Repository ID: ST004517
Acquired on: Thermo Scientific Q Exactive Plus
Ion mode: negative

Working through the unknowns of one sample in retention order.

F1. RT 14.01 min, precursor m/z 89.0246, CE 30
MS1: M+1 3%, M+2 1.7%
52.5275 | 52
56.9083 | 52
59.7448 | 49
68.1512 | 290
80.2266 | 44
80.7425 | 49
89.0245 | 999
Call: Ion formula C3H5O3-; adduct and structure open. This scan alone may not settle the call.

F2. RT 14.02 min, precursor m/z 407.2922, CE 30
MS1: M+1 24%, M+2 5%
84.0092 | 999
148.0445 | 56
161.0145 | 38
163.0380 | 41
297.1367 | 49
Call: Best ion formula, uncertain: C21H41O7-. The selected precursor is its M+2 isotope peak.

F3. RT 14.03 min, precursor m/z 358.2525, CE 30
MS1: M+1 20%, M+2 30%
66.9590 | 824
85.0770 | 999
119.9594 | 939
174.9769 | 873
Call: Ion formula C20H37ClNO2-; adduct and structure open. Another ion of the same compound would help confirm this. Much of the strong signal is not assigned to this ion.

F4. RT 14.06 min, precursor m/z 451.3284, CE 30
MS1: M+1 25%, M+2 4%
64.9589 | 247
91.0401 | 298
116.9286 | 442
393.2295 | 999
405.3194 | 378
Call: Best ion formula, uncertain: C23H47O8-. This scan alone may not settle the call. Much of the strong signal is not assigned to this ion.

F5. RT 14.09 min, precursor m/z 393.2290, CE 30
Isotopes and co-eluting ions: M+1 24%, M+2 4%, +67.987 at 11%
79.9389 | 19
121.0294 | 160 (C7H5O2-)
124.0071 | 63
156.2054 | 16
160.9556 | 17
183.1388 | 24 (C11H19O2-)
236.2169 | 18
349.2390 | 39 (C21H33O4- loss of CO2)
393.2272 | 999 (C22H33O6- (precursor))
Call: Best ion formula, uncertain: C22H33O6-. (p = 0.83)

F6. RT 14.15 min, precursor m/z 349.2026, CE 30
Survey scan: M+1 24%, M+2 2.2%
67.9961 | 37
68.0003 | 26
120.0217 | 11
121.0295 | 331 (C7H5O2-)
155.1443 | 18 (C10H19O-)
305.2125 | 40 (C19H29O3- loss of CO2)
349.2023 | 999 (C20H29O5- (precursor))
Call: C20H29O5-; most likely C20H30O5 as [M-H]-. No structure assigned. (p = 0.80).
Chance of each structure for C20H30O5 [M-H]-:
0.14 CCCCCCCCCCOCCOC(=O)c1ccc(C(=O)O)cc1 (in silico)
0.86 not listed

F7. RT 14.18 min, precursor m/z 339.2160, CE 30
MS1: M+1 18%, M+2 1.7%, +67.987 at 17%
59.0140 | 999 (C2H3O2-)
108.9909 | 114 (C3H2NaO3-)
127.0017 | 45 (C3H4NaO4-)
186.9134 | 23
209.9521 | 22
229.0341 | 24
268.7632 | 23
271.2284 | 950 (C16H31O3- loss of CHNaO2)
272.2335 | 62
339.2168 | 785 (C17H32NaO5- (precursor))
Call: Tentatively 3-Hydroxyhexadecanoic acid, CCCCCCCCCCCCCC(O)CC(=O)O or a related isomer (C16H32O3, [M-H+HCOONa]-). Class: Fatty Acyls. Another ion of the same compound would help confirm this. (p = 0.52)

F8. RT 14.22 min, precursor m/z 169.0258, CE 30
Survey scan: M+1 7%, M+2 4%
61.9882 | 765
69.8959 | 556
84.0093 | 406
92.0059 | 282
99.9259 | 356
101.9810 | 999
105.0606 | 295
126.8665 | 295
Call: Best ion formula, uncertain: C6H5N2O4-. Much of the strong signal is not assigned to this ion.
